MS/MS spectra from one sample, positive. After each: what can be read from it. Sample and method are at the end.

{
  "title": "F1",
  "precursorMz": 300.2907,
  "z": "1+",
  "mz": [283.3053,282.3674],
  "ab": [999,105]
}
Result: The ion is C18H38NO2+. A better scan would help confirm this. Some main peaks are unassigned, so the spectrum may be mixed. It comes off at 522 s.

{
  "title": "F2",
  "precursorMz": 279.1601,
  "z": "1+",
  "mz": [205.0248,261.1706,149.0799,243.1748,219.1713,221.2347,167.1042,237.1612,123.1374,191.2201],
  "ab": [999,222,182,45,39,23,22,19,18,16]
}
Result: The ion is C16H23O4+. A better scan would help confirm this. Some main peaks are unassigned, so the spectrum may be mixed. It comes off at 535 s.

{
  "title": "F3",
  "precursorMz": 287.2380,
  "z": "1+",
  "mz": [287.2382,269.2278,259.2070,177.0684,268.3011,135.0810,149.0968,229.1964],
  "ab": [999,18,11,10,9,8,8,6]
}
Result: C20H31O+; most likely C20H30O as [M+H]+. No structure assigned. (p = 0.73). It comes off at 536 s.
Peak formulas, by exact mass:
135.0810 C9H11O+ loss of C11H20
149.0968 C10H13O+ loss of C10H18
259.2070 C18H27O+ loss of C2H4
269.2278 C20H29+ loss of H2O
287.2382 C20H31O+ (precursor)

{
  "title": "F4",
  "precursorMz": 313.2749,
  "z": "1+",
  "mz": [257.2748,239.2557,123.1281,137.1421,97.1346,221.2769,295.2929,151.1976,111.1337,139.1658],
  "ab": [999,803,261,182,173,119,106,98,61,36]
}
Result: Ion formula probably C19H37O3+. A better scan would help confirm this. It comes off at 571 s.

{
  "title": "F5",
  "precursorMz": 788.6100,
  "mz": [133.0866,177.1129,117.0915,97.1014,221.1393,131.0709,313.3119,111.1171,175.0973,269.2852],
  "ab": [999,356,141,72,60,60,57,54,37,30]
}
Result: [M+NH4]+ of C40H82O13; a weak lead is CCCCCCCCCCCCCCCCOCCOCCOCCOCCOCCOCCOCCOCCOCCOCCOCCOCCO or something close to it. Likely class: Organooxygen compounds. (p = 0.58). It comes off at 572 s.
Peak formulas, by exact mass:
97.1014 C7H13+
111.1171 C8H15+
117.0915 C6H13O2+
131.0709 C6H11O3+
133.0866 C6H13O3+
177.1129 C8H17O4+
221.1393 C10H21O5+
Chance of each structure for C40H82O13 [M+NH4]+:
CCCCCCCCCCCCCCCCOCCOCCOCCOCCOCCOCCOCCOCCOCCOCCOCCOCCO: 0.58
CCCCCCCCC(CCCCCC)COCCOCCOCCOCCOCCOCCOCCOCCOCCOCCOCCOCCO: 0.04
none of these: 0.38

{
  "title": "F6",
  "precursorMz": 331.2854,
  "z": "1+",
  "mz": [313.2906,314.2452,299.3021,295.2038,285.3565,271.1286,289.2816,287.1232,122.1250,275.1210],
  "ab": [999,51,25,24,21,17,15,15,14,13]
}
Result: Ion formula probably C19H39O4+. Another ion of the same compound would help confirm this. Some main peaks are unassigned, so the spectrum may be mixed. It comes off at 574 s.

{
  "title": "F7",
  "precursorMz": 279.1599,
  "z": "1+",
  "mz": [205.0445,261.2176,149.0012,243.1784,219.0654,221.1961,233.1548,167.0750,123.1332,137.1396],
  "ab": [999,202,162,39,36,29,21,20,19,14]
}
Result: The ion is C16H23O4+. A better scan would help confirm this. Some main peaks are unassigned, so the spectrum may be mixed. It comes off at 575 s.

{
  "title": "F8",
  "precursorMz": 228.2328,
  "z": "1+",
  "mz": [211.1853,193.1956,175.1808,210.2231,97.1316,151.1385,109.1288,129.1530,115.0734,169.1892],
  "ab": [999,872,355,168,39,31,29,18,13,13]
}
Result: Ion formula probably C14H30NO+. A better scan would help confirm this. It comes off at 576 s.

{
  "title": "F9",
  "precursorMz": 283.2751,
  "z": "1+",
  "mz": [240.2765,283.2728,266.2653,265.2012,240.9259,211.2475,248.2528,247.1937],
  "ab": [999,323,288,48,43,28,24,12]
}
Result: Ion formula probably C17H35N2O+. A better scan would help confirm this. Some main peaks are unassigned, so the spectrum may be mixed. It comes off at 581 s.

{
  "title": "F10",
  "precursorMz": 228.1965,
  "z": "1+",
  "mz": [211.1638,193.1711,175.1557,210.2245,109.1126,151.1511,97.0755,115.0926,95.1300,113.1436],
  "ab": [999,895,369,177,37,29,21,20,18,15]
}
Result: The ion is C13H26NO2+. A better scan would help confirm this. Some main peaks are unassigned, so the spectrum may be mixed. It comes off at 582 s.

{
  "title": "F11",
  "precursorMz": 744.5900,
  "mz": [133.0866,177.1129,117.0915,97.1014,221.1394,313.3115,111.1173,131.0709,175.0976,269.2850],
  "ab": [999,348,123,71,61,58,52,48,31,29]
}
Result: [M+NH4]+ of C38H78O12; a weak lead is CCCCCCCCCCCCCCCCOCCOCCOCCOCCOCCOCCOCCOCCOCCOCCOCCO or something close to it. (p = 0.65). It comes off at 582 s.
Peak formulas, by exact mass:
97.1014 C7H13+
111.1173 C8H15+
117.0915 C6H13O2+
131.0709 C6H11O3+
133.0866 C6H13O3+
177.1129 C8H17O4+
221.1394 C10H21O5+
313.3115 C20H41O2+

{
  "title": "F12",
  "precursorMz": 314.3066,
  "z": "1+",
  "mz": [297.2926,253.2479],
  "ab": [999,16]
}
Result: The ion is C19H40NO2+. Some main peaks are unassigned, so the spectrum may be mixed. It comes off at 585 s.

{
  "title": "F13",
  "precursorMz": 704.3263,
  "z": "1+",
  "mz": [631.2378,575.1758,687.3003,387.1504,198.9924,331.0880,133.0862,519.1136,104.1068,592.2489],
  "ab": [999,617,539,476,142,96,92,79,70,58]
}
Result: Fragments with one fitting formula: 133.0862 C6H13O3+, 104.1068 C5H14NO+. Formula candidates: C34H51NNaO13+ (score 0.29, explains 80%). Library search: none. It comes off at 589 s.

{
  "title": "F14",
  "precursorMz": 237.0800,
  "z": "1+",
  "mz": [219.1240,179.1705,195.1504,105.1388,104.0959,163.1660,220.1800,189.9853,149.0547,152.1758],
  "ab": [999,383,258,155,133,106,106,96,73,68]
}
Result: Ion formula probably C12H14ClN2O+. A better scan would help confirm this. It comes off at 602 s.

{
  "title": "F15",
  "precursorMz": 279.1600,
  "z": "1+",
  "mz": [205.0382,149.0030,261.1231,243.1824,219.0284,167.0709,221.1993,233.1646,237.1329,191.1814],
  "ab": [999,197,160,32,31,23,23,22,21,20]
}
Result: The ion is C16H23O4+. A better scan would help confirm this. Some main peaks are unassigned, so the spectrum may be mixed. It comes off at 605 s.

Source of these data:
Organism or sample type: Homo sapiens
Mass spectrometer: LTQ Velos ETD
Preparation in this study: Modified Folch (MPLEx) extraction of 200 µL CSF; lipids reconstituted in methanol, CSH C18 UPLC, Velos-ETD Orbitrap, positive mode, HCD and CID fragmentation.
Clinical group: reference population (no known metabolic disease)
Method: lipidomics LC-MS/MS positive mode
Material: cerebrospinal fluid
Project: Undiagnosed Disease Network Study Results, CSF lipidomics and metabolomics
